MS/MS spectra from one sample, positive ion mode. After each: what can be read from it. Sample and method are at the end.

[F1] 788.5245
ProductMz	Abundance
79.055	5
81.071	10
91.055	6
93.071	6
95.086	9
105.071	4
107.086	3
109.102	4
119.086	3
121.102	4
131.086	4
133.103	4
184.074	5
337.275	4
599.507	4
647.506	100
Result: Composition C45H75NO8P+; not identified further. Elutes at 490 s. CE 25.

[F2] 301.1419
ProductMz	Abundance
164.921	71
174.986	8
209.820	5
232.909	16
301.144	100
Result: Best ion formula, uncertain: C16H22NaO4+. May be an in-source fragment. The spectrum may be mixed. Elutes at 411 s. CE 25.

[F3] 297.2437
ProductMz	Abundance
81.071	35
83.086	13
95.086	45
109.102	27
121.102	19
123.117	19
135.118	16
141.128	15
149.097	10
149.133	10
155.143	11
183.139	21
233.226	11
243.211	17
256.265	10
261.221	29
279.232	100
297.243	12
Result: Composition C18H33O3+; not identified further. Elutes at 454 s. CE 25.
Peak formulas, by exact mass: 81.071 C6H9+ | 83.086 C6H11+ | 95.086 C7H11+ | 109.102 C8H13+ | 121.102 C9H13+ | 123.117 C9H15+ | 135.118 C10H15+ | 141.128 C9H17O+ | 149.097 C10H13O+ | 149.133 C11H17+ | 183.139 C11H19O2+ | 297.243 precursor

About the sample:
Species: Mus musculus
Instrument: Thermo Q Exactive Plus Orbitrap
Genotype: wild type
Treatment: normal diet
Time: 16 weeks
Material: liver
Method: positive mode, reversed phase C18
Sample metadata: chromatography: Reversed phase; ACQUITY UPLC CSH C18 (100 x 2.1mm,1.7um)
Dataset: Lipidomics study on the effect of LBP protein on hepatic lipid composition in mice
